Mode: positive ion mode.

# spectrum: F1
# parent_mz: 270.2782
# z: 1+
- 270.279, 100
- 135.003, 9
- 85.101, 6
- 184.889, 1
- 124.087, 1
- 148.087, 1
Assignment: Small ions: 85.101 C6H13+. RT = 11.6 min

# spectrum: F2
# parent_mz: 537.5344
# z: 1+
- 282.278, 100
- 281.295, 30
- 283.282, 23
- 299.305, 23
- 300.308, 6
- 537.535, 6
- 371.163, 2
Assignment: No annotation. RT = 11.5 min

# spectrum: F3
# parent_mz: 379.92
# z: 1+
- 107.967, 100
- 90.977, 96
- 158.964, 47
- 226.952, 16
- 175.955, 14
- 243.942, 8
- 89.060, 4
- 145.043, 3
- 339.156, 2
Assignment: Likely inorganic or metal-containing ion. Confidence 0.80. RT = 11.5 min

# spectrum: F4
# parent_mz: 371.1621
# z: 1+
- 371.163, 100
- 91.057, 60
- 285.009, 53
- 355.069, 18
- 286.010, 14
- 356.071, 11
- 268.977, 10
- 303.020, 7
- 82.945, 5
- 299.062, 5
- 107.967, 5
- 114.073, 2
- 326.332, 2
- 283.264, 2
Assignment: Likely metal adduct ion. Confidence 0.61. RT = 11.5 min

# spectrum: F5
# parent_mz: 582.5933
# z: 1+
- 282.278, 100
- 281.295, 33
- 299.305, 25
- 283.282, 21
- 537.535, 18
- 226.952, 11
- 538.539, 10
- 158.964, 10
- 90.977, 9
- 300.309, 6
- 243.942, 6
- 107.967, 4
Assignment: Not annotated. RT = 11.5 min

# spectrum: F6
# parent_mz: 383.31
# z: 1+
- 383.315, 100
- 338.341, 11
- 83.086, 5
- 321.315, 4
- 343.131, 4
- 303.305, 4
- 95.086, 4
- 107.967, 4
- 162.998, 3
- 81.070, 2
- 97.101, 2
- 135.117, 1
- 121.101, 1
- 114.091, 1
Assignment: Small ions: 135.117 C10H15+, 121.101 C9H13+, 97.101 C7H13+, 95.086 C7H11+, 83.086 C6H11+, 81.070 C6H9+. RT = 11.6 min

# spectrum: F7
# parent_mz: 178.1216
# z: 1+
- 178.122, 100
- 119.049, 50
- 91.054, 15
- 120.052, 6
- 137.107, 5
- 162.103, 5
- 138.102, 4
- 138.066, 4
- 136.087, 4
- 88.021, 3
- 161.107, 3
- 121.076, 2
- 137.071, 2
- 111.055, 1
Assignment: Small ions: 162.103 C9H12N3+, 138.102 C7H12N3+, 137.107 C8H13N2+, 136.087 C7H10N3+, 91.054 C7H7+. RT = 11.7 min

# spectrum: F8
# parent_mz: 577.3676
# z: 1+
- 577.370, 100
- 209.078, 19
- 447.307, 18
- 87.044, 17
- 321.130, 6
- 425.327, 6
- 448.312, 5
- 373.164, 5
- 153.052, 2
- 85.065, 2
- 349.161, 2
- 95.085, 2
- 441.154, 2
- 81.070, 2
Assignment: Small ions: 95.085 C7H11+, 87.044 C4H7O2+, 85.065 C5H9O+, 81.070 C6H9+. RT = 11.6 min

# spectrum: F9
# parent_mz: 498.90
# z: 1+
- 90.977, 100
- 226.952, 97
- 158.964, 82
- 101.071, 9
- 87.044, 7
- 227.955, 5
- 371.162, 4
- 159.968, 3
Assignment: Likely salt cluster ion: C7H3O10F6Na6+. Confidence 0.96. RT = 11.6 min

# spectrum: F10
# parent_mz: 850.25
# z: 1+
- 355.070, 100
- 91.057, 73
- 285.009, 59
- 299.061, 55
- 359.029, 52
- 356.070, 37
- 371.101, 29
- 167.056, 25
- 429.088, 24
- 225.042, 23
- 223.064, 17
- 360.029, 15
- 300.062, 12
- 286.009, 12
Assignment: Likely siloxane background ion. Confidence 0.95. RT = 11.6 min

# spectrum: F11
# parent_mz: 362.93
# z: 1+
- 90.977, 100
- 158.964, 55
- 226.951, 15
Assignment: Likely salt cluster ion: C2H9O10SNa6+. Confidence 0.97. RT = 11.6 min

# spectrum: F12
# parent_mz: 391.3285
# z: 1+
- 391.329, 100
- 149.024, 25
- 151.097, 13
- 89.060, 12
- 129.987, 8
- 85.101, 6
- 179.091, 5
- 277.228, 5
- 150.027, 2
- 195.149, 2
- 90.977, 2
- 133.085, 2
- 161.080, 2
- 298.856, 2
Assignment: Small ions: 89.060 C4H9O2+, 85.101 C6H13+. RT = 11.5 min

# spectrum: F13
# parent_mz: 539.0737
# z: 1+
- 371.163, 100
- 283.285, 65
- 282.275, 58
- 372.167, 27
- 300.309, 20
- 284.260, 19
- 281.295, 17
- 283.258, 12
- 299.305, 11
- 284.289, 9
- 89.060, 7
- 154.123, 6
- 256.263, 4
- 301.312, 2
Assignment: Small ions: 154.123 C9H16NO+, 89.060 C4H9O2+. RT = 11.4 min

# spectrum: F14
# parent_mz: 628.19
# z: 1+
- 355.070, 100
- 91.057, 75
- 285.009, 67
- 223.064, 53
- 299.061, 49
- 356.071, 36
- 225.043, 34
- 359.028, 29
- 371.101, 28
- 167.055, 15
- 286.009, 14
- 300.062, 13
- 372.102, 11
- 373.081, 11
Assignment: Likely siloxane background ion. Confidence 0.95. RT = 11.5 min

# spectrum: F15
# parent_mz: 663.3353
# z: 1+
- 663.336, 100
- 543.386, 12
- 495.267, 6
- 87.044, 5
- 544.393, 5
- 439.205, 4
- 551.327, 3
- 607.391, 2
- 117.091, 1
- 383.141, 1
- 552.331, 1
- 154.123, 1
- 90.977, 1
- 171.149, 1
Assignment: Small ions: 154.123 C9H16NO+, 117.091 C6H13O2+, 87.044 C4H7O2+. RT = 11.4 min

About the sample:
Source given for the study: environmental samples
Instrument: Q Exactive
Preparation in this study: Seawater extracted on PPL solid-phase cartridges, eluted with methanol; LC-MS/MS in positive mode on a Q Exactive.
Extract: PPL solid-phase extraction
Method: positive mode
Material: seawater dissolved organic matter
Study: Marine DOM Hawaii K-Bay Survey
Tags: DOM, K-Bay, Hawaii, Environmental Metabolomics
Repository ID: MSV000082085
